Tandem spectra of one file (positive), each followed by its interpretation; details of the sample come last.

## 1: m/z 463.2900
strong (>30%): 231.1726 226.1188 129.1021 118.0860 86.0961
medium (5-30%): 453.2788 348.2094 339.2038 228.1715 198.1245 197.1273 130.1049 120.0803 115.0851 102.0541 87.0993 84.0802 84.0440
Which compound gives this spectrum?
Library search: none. Formula: undetermined. Small ions: 120.0803 C8H10N+, 118.0860 C5H12NO2+, 115.0851 C5H11N2O+, 102.0541 C4H8NO2+, 86.0961 C5H12N+, 84.0802 C5H10N+, 84.0440 C4H6NO+. Often a marker: 86.0961 (leucine or isoleucine immonium), 84.0802 (lysine or pipecolate immonium); isomers are possible. RT 2.6 min.

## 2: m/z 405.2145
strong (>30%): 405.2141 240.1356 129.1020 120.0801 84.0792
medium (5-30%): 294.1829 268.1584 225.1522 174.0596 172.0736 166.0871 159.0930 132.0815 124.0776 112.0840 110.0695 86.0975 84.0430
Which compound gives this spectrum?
Ion formula probably C20H29N4O5+. A better scan would help confirm this. Estimated probability 0.79. RT 2.1 min.
Fragment ions: m/z 405.2141 C20H29N4O5+ precursor | m/z 225.1522 C16H19N+• | m/z 132.0815 C9H10N+ | m/z 129.1020 C6H13N2O+ | m/z 120.0801 C8H10N+

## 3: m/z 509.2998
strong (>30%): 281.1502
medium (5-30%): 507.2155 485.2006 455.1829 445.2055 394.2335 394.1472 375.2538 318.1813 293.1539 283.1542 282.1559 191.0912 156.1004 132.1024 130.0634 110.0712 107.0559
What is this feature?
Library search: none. Formula: undetermined. Small ions: 132.1024 C6H14NO2+. RT 3.1 min.

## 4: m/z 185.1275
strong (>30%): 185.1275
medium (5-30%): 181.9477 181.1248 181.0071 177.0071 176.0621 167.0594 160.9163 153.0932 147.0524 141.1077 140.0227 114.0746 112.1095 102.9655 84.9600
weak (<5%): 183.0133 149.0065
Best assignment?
Ion formula probably C9H17N2O2+. A better scan would help confirm this. RT 4.2 min.

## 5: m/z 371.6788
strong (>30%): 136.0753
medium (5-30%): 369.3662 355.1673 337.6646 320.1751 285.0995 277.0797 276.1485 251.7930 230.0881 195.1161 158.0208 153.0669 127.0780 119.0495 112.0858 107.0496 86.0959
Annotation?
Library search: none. Formula: undetermined. Small ions: 107.0496 C7H7O+, 86.0959 C5H12N+. Often a marker: 86.0959 (leucine or isoleucine immonium); isomers are possible. RT 2.0 min.

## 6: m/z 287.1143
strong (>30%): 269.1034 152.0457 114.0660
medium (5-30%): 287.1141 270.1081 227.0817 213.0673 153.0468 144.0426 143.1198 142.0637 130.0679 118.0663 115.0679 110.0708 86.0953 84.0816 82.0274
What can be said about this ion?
Ion C14H15N4O3+, likely [M+H]+ of C14H14N4O3; structure open. Estimated probability 0.74. RT 2.2 min.
Fragment ions: m/z 287.1141 C14H15N4O3+ precursor | m/z 269.1034 C14H13N4O2+ (H2O lost) | m/z 227.0817 C13H11N2O2+ (CH4N2O lost) | m/z 152.0457 C6H6N3O2+ (C8H9NO lost) | m/z 144.0426 C7H4N4+• | m/z 142.0637 C10H8N+ (C4H7N3O3 lost) | m/z 114.0660 C4H8N3O+ (C10H7NO2 lost) | m/z 110.0708 C5H8N3+ (C9H7NO3 lost) | m/z 84.0816 C5H10N+

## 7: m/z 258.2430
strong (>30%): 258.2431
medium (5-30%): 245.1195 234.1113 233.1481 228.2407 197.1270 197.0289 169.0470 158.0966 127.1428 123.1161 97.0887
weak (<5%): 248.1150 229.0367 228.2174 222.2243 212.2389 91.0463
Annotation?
Ion formula probably C15H32NO2+. RT 3.5 min.

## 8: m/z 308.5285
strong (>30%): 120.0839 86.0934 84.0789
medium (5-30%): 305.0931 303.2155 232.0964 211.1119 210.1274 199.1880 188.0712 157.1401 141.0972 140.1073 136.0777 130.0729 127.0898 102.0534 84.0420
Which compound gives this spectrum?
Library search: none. Formula: undetermined. Small ions: 102.0534 C4H8NO2+. RT 2.1 min.

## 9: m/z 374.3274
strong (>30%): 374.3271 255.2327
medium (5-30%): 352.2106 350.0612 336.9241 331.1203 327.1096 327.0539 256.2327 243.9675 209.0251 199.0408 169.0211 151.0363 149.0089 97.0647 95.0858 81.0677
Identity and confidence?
Ion formula probably C21H44NO4+. A better scan would help confirm this. Estimated probability 0.73. RT 4.1 min.
Fragment ions: m/z 374.3271 C21H44NO4+ precursor | m/z 255.2327 C16H31O2+ (C5H13NO2 lost) | m/z 97.0647 C6H9O+ | m/z 95.0858 C7H11+

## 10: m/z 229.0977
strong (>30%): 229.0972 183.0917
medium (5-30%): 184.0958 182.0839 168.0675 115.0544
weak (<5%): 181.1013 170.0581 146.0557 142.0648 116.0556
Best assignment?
Likely CC1=NC(C(=O)O)Cc2c1[nH]c1ccccc21 (C13H12N2O2, [M+H]+). Estimated probability 0.72. RT 2.3 min.
Fragment ions: m/z 229.0972 C13H13N2O2+ precursor | m/z 183.0917 C12H11N2+ (CH2O2 lost) | m/z 115.0544 C9H7+ (C4H6N2O2 lost)
Structure candidates for C13H12N2O2 [M+H]+, most likely first: CC1=NC(C(=O)O)Cc2c1[nH]c1ccccc21 (0.72) | other (0.28)

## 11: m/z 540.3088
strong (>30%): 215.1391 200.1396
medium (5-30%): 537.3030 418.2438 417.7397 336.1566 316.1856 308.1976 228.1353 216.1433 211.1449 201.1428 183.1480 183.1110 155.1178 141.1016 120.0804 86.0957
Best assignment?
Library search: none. Formula: undetermined. Small ions: 120.0804 C8H10N+, 86.0957 C5H12N+. Often a marker: 86.0957 (leucine or isoleucine immonium); isomers are possible. RT 2.6 min.

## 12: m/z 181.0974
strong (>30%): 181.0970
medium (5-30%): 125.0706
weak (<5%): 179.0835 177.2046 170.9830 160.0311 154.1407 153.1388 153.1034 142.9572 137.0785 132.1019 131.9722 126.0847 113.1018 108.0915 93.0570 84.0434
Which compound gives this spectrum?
Ion formula probably C9H13N2O2+. May be an in-source fragment. Estimated probability 0.79. RT 2.2 min.
Fragment ions: m/z 181.0970 C9H13N2O2+ precursor | m/z 125.0706 C6H9N2O+ (C3H4O lost) | m/z 84.0434 C4H6NO+ (C5H7NO lost)

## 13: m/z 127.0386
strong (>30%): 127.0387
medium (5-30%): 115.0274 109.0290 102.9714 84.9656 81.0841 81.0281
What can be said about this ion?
Ion formula probably C6H7O3+. RT 1.9 min.

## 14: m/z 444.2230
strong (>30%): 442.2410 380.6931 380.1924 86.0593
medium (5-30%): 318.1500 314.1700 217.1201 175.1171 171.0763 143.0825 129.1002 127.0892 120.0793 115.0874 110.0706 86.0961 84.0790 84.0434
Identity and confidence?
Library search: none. Formula: undetermined. Small ions: 115.0874 C5H11N2O+, 86.0961 C5H12N+, 86.0593 C4H8NO+. Often a marker: 86.0961 (leucine or isoleucine immonium); isomers are possible. RT 2.2 min.

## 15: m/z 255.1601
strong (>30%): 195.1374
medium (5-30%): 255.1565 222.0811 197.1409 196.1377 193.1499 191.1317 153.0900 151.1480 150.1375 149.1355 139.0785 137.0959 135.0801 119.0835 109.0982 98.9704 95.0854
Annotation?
Ion formula probably C14H23O4+. A better scan would help confirm this. Estimated probability 0.78. RT 3.4 min.
Fragment ions: m/z 255.1565 C14H23O4+ precursor | m/z 195.1374 C12H19O2+ (C2H4O2 lost) | m/z 153.0900 C9H13O2+ (C5H10O2 lost) | m/z 151.1480 C11H19+ (C3H4O4 lost) | m/z 137.0959 C9H13O+ (C5H10O3 lost) | m/z 135.0801 C9H11O+ (C5H12O3 lost) | m/z 95.0854 C7H11+ (C7H12O4 lost)

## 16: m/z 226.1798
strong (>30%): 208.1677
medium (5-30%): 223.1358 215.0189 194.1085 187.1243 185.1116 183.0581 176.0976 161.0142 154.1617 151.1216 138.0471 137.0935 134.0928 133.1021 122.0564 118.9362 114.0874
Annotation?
Ion formula probably C13H24NO2+. Much of the strong signal is not assigned to this ion. RT 3.3 min.

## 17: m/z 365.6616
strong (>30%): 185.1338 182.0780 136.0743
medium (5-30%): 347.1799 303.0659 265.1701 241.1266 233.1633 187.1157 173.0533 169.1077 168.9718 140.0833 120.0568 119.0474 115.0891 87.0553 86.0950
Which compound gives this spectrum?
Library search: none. Formula: undetermined. Small ions: 87.0553 C3H7N2O+, 86.0950 C5H12N+. Often a marker: 86.0950 (leucine or isoleucine immonium); isomers are possible. RT 1.9 min.

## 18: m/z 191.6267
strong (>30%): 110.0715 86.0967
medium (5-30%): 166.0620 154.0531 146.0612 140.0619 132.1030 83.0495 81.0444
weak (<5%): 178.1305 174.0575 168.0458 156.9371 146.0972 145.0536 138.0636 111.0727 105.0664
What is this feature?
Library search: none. Formula: undetermined. RT 2.3 min.

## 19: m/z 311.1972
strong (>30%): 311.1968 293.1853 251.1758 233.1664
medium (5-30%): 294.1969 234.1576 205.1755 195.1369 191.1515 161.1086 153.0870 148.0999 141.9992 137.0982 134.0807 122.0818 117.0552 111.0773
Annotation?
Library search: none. Formula: undetermined. Losses from the precursor: H2O to 293.1853, C2H4O2 to 251.1758. Small ions: 134.0807 C5H12NO3+. RT 3.1 min.

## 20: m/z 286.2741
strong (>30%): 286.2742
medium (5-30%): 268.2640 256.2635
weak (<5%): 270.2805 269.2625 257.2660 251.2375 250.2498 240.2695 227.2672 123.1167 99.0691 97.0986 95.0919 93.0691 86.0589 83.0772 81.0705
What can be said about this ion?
Ion C17H36NO2+, likely [M+H]+ of C17H35NO2; structure open. Estimated probability 0.83. RT 4.0 min.
Fragment ions: m/z 286.2742 C17H36NO2+ precursor | m/z 268.2640 C17H34NO+ (H2O lost) | m/z 256.2635 C16H34NO+ (CH2O lost) | m/z 251.2375 C17H31O+ (H2O + NH3 lost) | m/z 240.2695 C16H34N+ (CH2O2 lost) | m/z 123.1167 C9H15+ (C8H21NO2 lost) | m/z 93.0691 C7H9+ (C10H27NO2 lost) | m/z 86.0589 C4H8NO+ | m/z 81.0705 C6H9+
Structure candidates for C17H35NO2 [M+H]+, most likely first: 3-dehydro-15-methylhexadecasphinganine, CC(C)CCCCCCCCCCCC(=O)C(N)CO (0.15) | 2-amino-1-hydroxyheptadecan-3-one, CCCCCCCCCCCCCCC(=O)C(N)CO (0.07) | other (0.78)

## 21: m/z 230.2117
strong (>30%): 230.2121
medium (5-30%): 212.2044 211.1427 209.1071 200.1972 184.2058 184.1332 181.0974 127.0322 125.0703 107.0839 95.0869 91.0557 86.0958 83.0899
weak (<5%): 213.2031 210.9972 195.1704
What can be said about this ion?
Ion C13H28NO2+, likely [M+H]+ of C13H27NO2; structure open. RT 3.1 min.

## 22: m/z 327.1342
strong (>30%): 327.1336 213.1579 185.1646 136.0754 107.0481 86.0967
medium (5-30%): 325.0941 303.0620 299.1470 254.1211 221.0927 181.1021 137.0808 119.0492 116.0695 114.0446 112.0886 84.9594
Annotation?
[M+H]+ of C18H18N2O4; probably O=C1NC(Cc2ccc(O)cc2)C(=O)NC1Cc1ccc(O)cc1 or a near isomer. Class: Carboxylic acids and derivatives. Estimated probability 0.74. RT 1.9 min.
Fragment ions: m/z 327.1336 C18H19N2O4+ precursor | m/z 221.0927 C11H13N2O3+ (C7H6O lost) | m/z 136.0754 C8H10NO+ (C10H9NO3 lost) | m/z 119.0492 C8H7O+ | m/z 116.0695 C5H10NO2+ | m/z 107.0481 C7H7O+ | m/z 86.0967 C5H12N+
Structure candidates for C18H18N2O4 [M+H]+, most likely first: O=C1NC(Cc2ccc(O)cc2)C(=O)NC1Cc1ccc(O)cc1 (0.74) | other (0.26)

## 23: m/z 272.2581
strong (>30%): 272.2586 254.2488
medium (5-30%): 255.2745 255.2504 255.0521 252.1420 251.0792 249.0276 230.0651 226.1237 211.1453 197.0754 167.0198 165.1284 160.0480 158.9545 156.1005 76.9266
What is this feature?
The ion is C16H34NO2+. RT 3.5 min.

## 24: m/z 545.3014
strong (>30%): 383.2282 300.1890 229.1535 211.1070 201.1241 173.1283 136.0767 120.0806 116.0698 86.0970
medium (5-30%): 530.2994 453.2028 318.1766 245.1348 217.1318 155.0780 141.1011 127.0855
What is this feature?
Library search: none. Formula: undetermined. Small ions: 120.0806 C8H10N+, 116.0698 C5H10NO2+, 86.0970 C5H12N+. Often a marker: 120.0806 (phenylalanine immonium), 86.0970 (leucine or isoleucine immonium); isomers are possible. RT 2.9 min.

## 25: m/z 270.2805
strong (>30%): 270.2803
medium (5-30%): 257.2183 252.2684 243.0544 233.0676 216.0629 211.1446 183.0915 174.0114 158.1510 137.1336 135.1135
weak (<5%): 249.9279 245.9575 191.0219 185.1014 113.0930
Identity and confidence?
Ion formula probably C17H36NO+. A better scan would help confirm this. RT 4.3 min.

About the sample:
Species named by the depositors: Homo sapiens
Mass spectrometer: maXis
Medium: reinforced clostridial medium
Extract: SPE, 100% methanol elution
Setting: anaerobic
Strain: Bacteroides fragilis 3 1 12
Material: culture supernatant
Method: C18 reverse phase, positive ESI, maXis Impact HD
Dataset: HMP cultures full set
